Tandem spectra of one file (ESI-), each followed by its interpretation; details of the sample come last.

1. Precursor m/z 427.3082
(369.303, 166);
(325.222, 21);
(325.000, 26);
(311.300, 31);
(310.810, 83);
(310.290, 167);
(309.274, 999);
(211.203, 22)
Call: Ion formula probably C24H43O6-. A better scan would help confirm this. Some main peaks are unassigned, so the spectrum may be mixed. It comes off at 2.6 min. Energy setting: 20.

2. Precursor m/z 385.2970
(329.297, 182);
(328.300, 70);
(328.278, 81);
(327.290, 999) C20H39O3- (loss of C2H2O2);
(309.971, 84);
(308.203, 74);
(163.028, 77)
Call: Ion formula probably C22H41O5-. It comes off at 2.2 min. Energy setting: 20.

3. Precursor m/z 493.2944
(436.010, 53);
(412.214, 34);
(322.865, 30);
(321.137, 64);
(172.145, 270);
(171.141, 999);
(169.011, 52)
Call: Ion formula probably C24H46O8P-. A better scan would help confirm this. It comes off at 2.2 min. Energy setting: 20.

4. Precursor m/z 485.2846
(485.285, 999) C29H42O4P- precursor;
(471.268, 16) C28H40O4P- (loss of CH2);
(470.257, 50);
(469.255, 180) C28H38O4P- (loss of CH4);
(455.247, 13);
(455.211, 13);
(453.217, 7);
(428.217, 14);
(422.315, 8);
(405.271, 10);
(350.218, 9);
(333.325, 12);
(281.131, 16) C15H22O3P-;
(280.122, 47)
Call: Ion formula probably C29H42O4P-. It comes off at 1.8 min. Energy setting: 20.
Candidates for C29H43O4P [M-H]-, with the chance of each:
- CC(C)(C)c1cc2c(c(C(C)(C)C)c1)OP(=O)(O)Oc1c(cc(C(C)(C)C)cc1C(C)(C)C)C2, p=45%
- something else, p=55%

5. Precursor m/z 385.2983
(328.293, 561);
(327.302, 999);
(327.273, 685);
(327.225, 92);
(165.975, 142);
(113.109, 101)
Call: Ion formula probably C22H41O5-. A better scan would help confirm this. Some main peaks are unassigned, so the spectrum may be mixed. It comes off at 2.2 min. Energy setting: 20.

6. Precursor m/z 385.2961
(328.296, 412);
(327.291, 999) C20H39O3- (loss of C2H2O2);
(191.900, 82);
(124.039, 120);
(123.921, 74)
Call: Ion formula probably C22H41O5-. It comes off at 2.2 min. Energy setting: 20.

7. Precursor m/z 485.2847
(485.284, 999) C29H42O4P- precursor;
(472.270, 8);
(471.249, 33);
(470.260, 76);
(469.255, 153) C28H38O4P- (loss of CH4);
(430.221, 14);
(428.218, 8);
(422.311, 13);
(421.328, 9);
(421.311, 21);
(413.192, 8) C24H30O4P- (loss of C5H12);
(386.160, 10);
(280.135, 19);
(280.116, 17)
Call: Tentatively CC(C)(C)c1cc2c(c(C(C)(C)C)c1)OP(=O)(O)Oc1c(cc(C(C)(C)C)cc1C(C)(C)C)C2 (C29H43O4P, [M-H]-). A better scan would help confirm this. It comes off at 1.8 min. Energy setting: 20.
Candidates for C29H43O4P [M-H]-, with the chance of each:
- CC(C)(C)c1cc2c(c(C(C)(C)C)c1)OP(=O)(O)Oc1c(cc(C(C)(C)C)cc1C(C)(C)C)C2, p=58%
- something else, p=42%

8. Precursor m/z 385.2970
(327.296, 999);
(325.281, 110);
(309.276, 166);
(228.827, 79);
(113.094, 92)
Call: Ion formula probably C22H41O5-. A better scan would help confirm this. Some main peaks are unassigned, so the spectrum may be mixed. It comes off at 2.2 min. Energy setting: 20.

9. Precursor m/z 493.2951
(172.141, 30);
(171.140, 999) C10H19O2-;
(110.988, 43)
Call: Tentatively CCCCCCCCCC(=O)OCC(COP(=O)(O)OC)OC(=O)CCCCCCCCC (C24H47O8P, [M-H]-). Likely class: Glycerophospholipids. It comes off at 2.2 min. Energy setting: 20.
Candidates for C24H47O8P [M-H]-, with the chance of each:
- CCCCCCCCCC(=O)OCC(COP(=O)(O)OC)OC(=O)CCCCCCCCC, p=55%
- CCCCCCCCCC(=O)OCC(COP(=O)(O)OCC)OC(=O)CCCCCCCC, p=3%
- something else, p=42%

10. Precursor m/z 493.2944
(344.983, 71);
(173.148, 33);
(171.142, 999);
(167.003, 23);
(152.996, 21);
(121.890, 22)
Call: Composition C24H46O8P-; not identified further. A better scan would help confirm this. Some main peaks are unassigned, so the spectrum may be mixed. It comes off at 2.2 min. Energy setting: 20.

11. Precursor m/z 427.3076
(405.415, 34);
(371.315, 37);
(370.316, 92);
(369.302, 181) C22H41O4- (loss of C2H2O2);
(328.299, 126);
(327.294, 381);
(311.283, 66);
(310.277, 228);
(310.239, 26);
(309.282, 999) C20H37O2-
Call: Ion formula probably C24H43O6-. A better scan would help confirm this. It comes off at 2.6 min. Energy setting: 20.

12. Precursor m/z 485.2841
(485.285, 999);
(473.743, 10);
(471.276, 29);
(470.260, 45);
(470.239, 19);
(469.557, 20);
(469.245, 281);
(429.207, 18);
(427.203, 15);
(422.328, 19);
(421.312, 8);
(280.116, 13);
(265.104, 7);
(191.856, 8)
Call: Ion formula probably C29H42O4P-. A better scan would help confirm this. It comes off at 1.8 min. Energy setting: 20.

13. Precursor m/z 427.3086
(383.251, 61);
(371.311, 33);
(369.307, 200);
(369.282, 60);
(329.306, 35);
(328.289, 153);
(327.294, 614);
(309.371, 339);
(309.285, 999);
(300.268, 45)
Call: Composition C24H43O6-; not identified further. A better scan would help confirm this. Some main peaks are unassigned, so the spectrum may be mixed. It comes off at 2.6 min. Energy setting: 20.

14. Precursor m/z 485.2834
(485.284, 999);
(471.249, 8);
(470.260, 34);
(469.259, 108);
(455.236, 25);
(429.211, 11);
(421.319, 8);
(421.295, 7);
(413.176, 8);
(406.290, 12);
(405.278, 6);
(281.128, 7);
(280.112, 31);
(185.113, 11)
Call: Ion formula probably C29H42O4P-. A better scan would help confirm this. It comes off at 1.8 min. Energy setting: 20.

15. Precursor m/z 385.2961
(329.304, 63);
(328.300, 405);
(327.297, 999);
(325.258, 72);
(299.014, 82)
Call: Ion formula probably C22H41O5-. A better scan would help confirm this. Some main peaks are unassigned, so the spectrum may be mixed. It comes off at 2.2 min. Energy setting: 20.

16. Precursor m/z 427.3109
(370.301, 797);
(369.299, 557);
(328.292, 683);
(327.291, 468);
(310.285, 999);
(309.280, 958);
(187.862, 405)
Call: Ion formula probably C24H43O6-. A better scan would help confirm this. It comes off at 2.6 min. Energy setting: 20.

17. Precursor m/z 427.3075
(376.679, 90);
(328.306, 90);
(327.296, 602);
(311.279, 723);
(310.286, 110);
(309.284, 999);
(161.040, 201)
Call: Ion formula probably C24H43O6-. A better scan would help confirm this. Some main peaks are unassigned, so the spectrum may be mixed. It comes off at 2.6 min. Energy setting: 20.

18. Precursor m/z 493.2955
(339.150, 85);
(172.148, 349);
(172.121, 34);
(171.139, 999) C10H19O2-;
(153.127, 51);
(110.988, 34);
(110.980, 72)
Call: Tentatively CCCCCCCCCC(=O)OCC(COP(=O)(O)OC)OC(=O)CCCCCCCCC (C24H47O8P, [M-H]-). It comes off at 2.2 min. Energy setting: 20.
Candidates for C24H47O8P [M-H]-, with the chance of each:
- CCCCCCCCCC(=O)OCC(COP(=O)(O)OC)OC(=O)CCCCCCCCC, p=54%
- CCCCCCCCCC(=O)OCC(COP(=O)(O)OCC)OC(=O)CCCCCCCC, p=3%
- something else, p=43%

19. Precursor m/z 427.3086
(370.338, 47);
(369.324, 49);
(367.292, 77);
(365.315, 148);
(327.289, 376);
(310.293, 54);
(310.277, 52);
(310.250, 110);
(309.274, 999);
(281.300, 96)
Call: Ion formula probably C24H43O6-. A better scan would help confirm this. Some main peaks are unassigned, so the spectrum may be mixed. It comes off at 2.6 min. Energy setting: 20.

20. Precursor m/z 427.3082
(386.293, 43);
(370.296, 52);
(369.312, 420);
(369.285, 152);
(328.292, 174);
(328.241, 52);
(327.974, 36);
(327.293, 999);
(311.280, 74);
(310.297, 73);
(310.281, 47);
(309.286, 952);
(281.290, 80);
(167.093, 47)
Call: Composition C24H43O6-; not identified further. A better scan would help confirm this. Some main peaks are unassigned, so the spectrum may be mixed. It comes off at 2.6 min. Energy setting: 20.

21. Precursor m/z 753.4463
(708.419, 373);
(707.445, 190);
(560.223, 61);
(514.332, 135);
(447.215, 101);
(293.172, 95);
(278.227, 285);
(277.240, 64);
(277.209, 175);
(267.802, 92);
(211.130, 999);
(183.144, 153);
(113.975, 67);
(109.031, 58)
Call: Losses from the precursor: CH3NO to 708.419. By mass alone: 109.031 C6H5O2-. It comes off at 2.3 min. Energy setting: 20.

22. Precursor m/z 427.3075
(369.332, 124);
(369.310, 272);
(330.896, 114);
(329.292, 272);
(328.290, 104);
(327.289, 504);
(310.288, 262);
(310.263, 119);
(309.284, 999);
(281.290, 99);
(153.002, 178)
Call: Ion formula probably C24H43O6-. Some main peaks are unassigned, so the spectrum may be mixed. It comes off at 2.6 min. Energy setting: 20.

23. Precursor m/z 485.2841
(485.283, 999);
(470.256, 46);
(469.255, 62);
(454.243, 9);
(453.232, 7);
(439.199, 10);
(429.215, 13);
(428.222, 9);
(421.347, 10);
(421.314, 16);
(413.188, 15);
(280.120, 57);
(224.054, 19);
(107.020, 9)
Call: Ion formula probably C29H42O4P-. A better scan would help confirm this. It comes off at 1.8 min. Energy setting: 20.

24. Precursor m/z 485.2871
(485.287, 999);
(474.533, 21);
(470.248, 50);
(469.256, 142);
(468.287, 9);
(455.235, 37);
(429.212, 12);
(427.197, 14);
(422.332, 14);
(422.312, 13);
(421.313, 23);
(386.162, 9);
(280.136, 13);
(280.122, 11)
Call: Ion formula probably C29H42O4P-. A better scan would help confirm this. It comes off at 1.8 min. Energy setting: 20.

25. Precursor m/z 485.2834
(485.284, 999) C29H42O4P- precursor;
(471.259, 6);
(470.254, 50);
(469.251, 129) C28H38O4P- (loss of CH4);
(456.252, 8);
(429.223, 19) C25H34O4P- (loss of C4H8);
(428.198, 7);
(421.316, 36);
(405.288, 16);
(385.972, 6);
(348.186, 5);
(280.116, 43)
Call: Tentatively CC(C)(C)c1cc2c(c(C(C)(C)C)c1)OP(=O)(O)Oc1c(cc(C(C)(C)C)cc1C(C)(C)C)C2 (C29H43O4P, [M-H]-). A better scan would help confirm this. It comes off at 1.8 min. Energy setting: 20.
Candidates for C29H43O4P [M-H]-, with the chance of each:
- CC(C)(C)c1cc2c(c(C(C)(C)C)c1)OP(=O)(O)Oc1c(cc(C(C)(C)C)cc1C(C)(C)C)C2, p=58%
- something else, p=42%

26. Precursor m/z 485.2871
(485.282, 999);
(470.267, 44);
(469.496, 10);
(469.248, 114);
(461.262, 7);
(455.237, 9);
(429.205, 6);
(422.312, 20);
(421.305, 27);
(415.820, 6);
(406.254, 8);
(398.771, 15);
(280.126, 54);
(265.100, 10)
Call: Ion formula probably C29H42O4P-. A better scan would help confirm this. It comes off at 1.8 min. Energy setting: 20.

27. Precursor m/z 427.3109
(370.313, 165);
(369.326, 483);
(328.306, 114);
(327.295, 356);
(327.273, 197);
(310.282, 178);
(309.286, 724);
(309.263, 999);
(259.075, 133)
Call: Composition C24H43O6-; not identified further. A better scan would help confirm this. Some main peaks are unassigned, so the spectrum may be mixed. It comes off at 2.6 min. Energy setting: 20.

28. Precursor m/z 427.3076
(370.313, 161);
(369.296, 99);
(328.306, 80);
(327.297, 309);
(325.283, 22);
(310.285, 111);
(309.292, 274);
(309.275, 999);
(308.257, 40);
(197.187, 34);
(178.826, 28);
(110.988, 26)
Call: Ion formula probably C24H43O6-. A better scan would help confirm this. Some main peaks are unassigned, so the spectrum may be mixed. It comes off at 2.6 min. Energy setting: 20.

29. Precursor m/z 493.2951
(493.302, 63);
(322.705, 57);
(172.141, 179);
(171.140, 999) C10H19O2-;
(110.992, 66)
Call: Tentatively CCCCCCCCCC(=O)OCC(COP(=O)(O)OC)OC(=O)CCCCCCCCC (C24H47O8P, [M-H]-). It comes off at 2.2 min. Energy setting: 20.
Candidates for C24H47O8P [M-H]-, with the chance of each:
- CCCCCCCCCC(=O)OCC(COP(=O)(O)OC)OC(=O)CCCCCCCCC, p=53%
- CCCCCCCCCC(=O)OCC(COP(=O)(O)OCC)OC(=O)CCCCCCCC, p=4%
- something else, p=43%

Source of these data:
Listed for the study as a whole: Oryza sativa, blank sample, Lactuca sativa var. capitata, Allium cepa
Instrument: Waters Xevo G2 Q-Tof
Sample metadata: organism: Cichorium endivia; growth med: soil (promix and vermiculite); tissue: leaf, stem
Study: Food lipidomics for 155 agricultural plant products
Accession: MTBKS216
